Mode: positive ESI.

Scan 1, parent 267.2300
[81.0686]=4[C6H9+] [83.0848]=3[C6H11+] [91.0557]=3 [93.0675]=2
[95.0841]=13[C7H11+] [97.0280]=3[C5H5O2+] [105.0699]=3[C8H9+] [107.0840]=4[C8H11+]
[109.0624]=4 [109.0997]=8[C8H13+] [121.1009]=8[C9H13+] [123.0799]=6[C8H11O+]
[123.1155]=5[C9H15+] [125.0596]=6[C7H9O2+] [133.0979]=3 [135.0786]=2[C9H11O+]
[135.1153]=3[C10H15+] [137.1312]=3[C10H17+] [139.1113]=3[C9H15O+] [159.1161]=3
[167.1035]=6 [183.1357]=5[C11H19O2+ (loss of C6H12)] [195.1378]=6[C12H19O2+ (loss of C5H12)] [197.1534]=6[C12H21O2+ (loss of C5H10)]
[209.1536]=3[C13H21O2+ (loss of C4H10)] [211.1673]=15[C13H23O2+ (loss of C4H8)] [225.1854]=4[C14H25O2+ (loss of C3H6)] [267.2305]=100[precursor]
Interpretation: Best ion formula, uncertain: C17H31O2+. May be an in-source fragment. Confidence 0.50. It comes off at 412 s.

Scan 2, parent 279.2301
[67.0545]=16[C5H7+] [79.0546]=13[C6H7+] [81.0688]=31[C6H9+] [83.0847]=12[C6H11+]
[91.0543]=12[C7H7+] [93.0707]=12[C7H9+] [95.0853]=42[C7H11+] [97.0282]=26[C5H5O2+]
[97.0643]=15[C6H9O+] [99.0439]=13[C5H7O2+] [105.0690]=12[C8H9+] [107.0488]=12[C7H7O+]
[107.0851]=27[C8H11+] [109.0643]=31[C7H9O+] [109.1008]=20[C8H13+] [111.0437]=14[C6H7O2+]
[119.0838]=11[C9H11+] [121.0635]=13[C8H9O+] [121.1006]=15[C9H13+] [125.0595]=13[C7H9O2+]
[131.0842]=11[C10H11+] [137.0961]=11[C9H13O+] [147.1170]=15[C11H15+] [183.1367]=13[C11H19O2+ (loss of C7H12)]
[211.1673]=37[C13H23O2+ (loss of C5H8)] [223.1673]=22[C14H23O2+ (loss of C4H8)] [225.1839]=100[C14H25O2+ (loss of C4H6)] [239.1992]=26[C15H27O2+ (loss of C3H4)]
Interpretation: Best ion formula, uncertain: C18H31O2+. Confidence 0.70. It comes off at 423 s.

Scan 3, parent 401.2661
[95.0847]=9[C7H11+] [151.0740]=100[C9H11O2+] [152.0771]=10 [177.0907]=10[C11H13O2+]
[191.1049]=42[C12H15O2+] [192.1100]=5 [205.1202]=17[C13H17O2+]
Interpretation: [M+H]+ of C25H36O4; best candidate, uncertain: 11'-carboxy-gamma-tocotrienol, CC(=CCCC1(C)CCc2cc(O)c(C)c(C)c2O1)CCC=C(C)CCC(=O)O. Confidence 0.56. It comes off at 425 s.
Chance of each structure for C25H36O4 [M+H]+: 11'-carboxy-gamma-tocotrienol, CC(=CCCC1(C)CCc2cc(O)c(C)c(C)c2O1)CCC=C(C)CCC(=O)O, p=56%; none of these, p=44%

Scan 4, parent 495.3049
[98.9831]=27[H4O4P+] [109.1013]=8[C8H13+] [123.0408]=9 [137.0576]=6
[155.0095]=100[C3H8O5P+] [165.0909]=6[C10H13O2+] [173.0184]=8 [179.0661]=5
[181.0854]=6[C10H13O3+] [184.0718]=7 [193.0811]=6 [195.0971]=5
[197.0769]=5 [229.0460]=5[C6H14O7P+] [237.1076]=7 [267.1149]=6
[493.3355]=4 [495.3037]=57[precursor]
Interpretation: A weak lead: LPG O-18:2, C24H47O8P, [M+H]+. Confidence 0.55. It comes off at 425 s.

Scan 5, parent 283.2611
[67.0536]=7[C5H7+] [69.0698]=10[C5H9+] [79.0545]=9[C6H7+] [81.0692]=19[C6H9+]
[83.0853]=22[C6H11+] [91.0537]=6[C7H7+] [93.0691]=26[C7H9+] [95.0847]=24[C7H11+]
[97.0637]=15[C6H9O+] [97.1000]=16[C7H13+] [107.0850]=23[C8H11+] [109.0998]=17[C8H13+]
[111.0800]=10[C7H11O+] [121.1001]=28[C9H13+] [123.0792]=6[C8H11O+] [123.1153]=5[C9H15+]
[125.0942]=6[C8H13O+] [135.1152]=27[C10H15+] [139.1107]=7[C9H15O+] [149.1316]=14[C11H17+]
[153.1252]=6 [163.1470]=9 [177.1631]=8 [197.1522]=10[C12H21O2+ (loss of C6H14)]
[211.1695]=12[C13H23O2+ (loss of C5H12)] [225.1828]=9[C14H25O2+ (loss of C4H10)] [247.2414]=5[C18H31+ (loss of 2 H2O)] [281.2458]=100
Interpretation: Best ion formula, uncertain: C18H35O2+. This ion alone may not settle the call. Confidence 0.85. It comes off at 430 s.

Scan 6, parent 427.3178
[123.0406]=4 [123.0794]=4[C8H11O+] [135.1153]=5[C10H15+] [151.0741]=100[C9H11O2+]
[152.0779]=11 [165.0897]=6[C10H13O2+] [177.0887]=8[C11H13O2+] [191.1054]=24[C12H15O2+]
[205.1196]=10[C13H17O2+] [339.2156]=5
Interpretation: Best ion formula, uncertain: C28H43O3+. Confidence 0.82. It comes off at 430 s.
Chance of each structure for C28H42O3 [M+H]+: 13'-Hydroxy-gamma-tocotrienol, CC(=CCCC(C)=CCCC(C)=CCCC1(C)CCc2cc(O)c(C)c(C)c2O1)CO, p=30%; none of these, p=70%

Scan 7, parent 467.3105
[97.0648]=2[C6H9O+] [123.0406]=5[C5H8NaO2+] [123.0784]=6[C6H12NaO+] [123.1133]=2
[137.0599]=3[C8H9O2+] [151.0739]=3 [153.0511]=3[C6H10NaO3+] [163.0726]=4[C8H12NaO2+]
[165.0870]=2[C8H14NaO2+] [177.0819]=2 [193.0828]=3[C9H14NaO3+] [194.1305]=2
[197.0760]=2[C8H14NaO4+] [209.0763]=6[C9H14NaO4+] [221.1142]=3[C11H18NaO3+] [223.0946]=3
[235.1255]=2 [237.1109]=2 [249.1004]=2 [277.1371]=3
[279.1156]=3 [295.1525]=2 [317.2412]=27[C19H34NaO2+] [318.2455]=5
[464.3489]=2 [465.2512]=3 [465.2950]=8 [467.3112]=100[precursor]
Interpretation: Likely formula C28H44O4 ([M+Na]+, ion C28H44NaO4+). This ion alone may not settle the call. Confidence 0.72. It comes off at 431 s.

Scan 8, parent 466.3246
[95.0839]=6[C7H11+] [97.0641]=6[C6H9O+] [99.0414]=6 [111.0800]=5[C7H11O+]
[123.0402]=7 [123.0790]=10[C8H11O+] [139.1111]=5[C9H15O+] [159.1158]=5[C12H15+]
[165.0906]=9[C10H13O2+] [179.0641]=5 [187.1490]=5[C14H19+] [191.1082]=5
[193.0819]=7 [215.1760]=5 [235.1322]=6[C14H19O3+] [237.1061]=5
[239.0841]=5 [267.1194]=6 [294.3117]=100[C20H40N+] [295.3163]=19
[312.3241]=24[C20H42NO+] [313.3278]=8 [392.2858]=5 [427.3505]=5
[448.3159]=6[C23H47NO5P+ (loss of H2O)] [463.3009]=6 [464.3452]=5 [466.3191]=14
Interpretation: A weak lead: LPE O-18:1, C23H48NO6P, [M+H]+. This scan alone may not settle the call. Confidence 0.65. It comes off at 439 s.

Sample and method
Sample origin: Mus musculus
Mass spectrometer: maXis
Preparation in this study: Fecal samples extracted with methanol; C18 reversed-phase UHPLC, Bruker maXis Impact, positive polarity LC-MS/MS.
Material: feces
Method: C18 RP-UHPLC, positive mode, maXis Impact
Extract: methanol
Project: SEED Mouse Fecal
Tags: mouse, fecal, SEED
Accession: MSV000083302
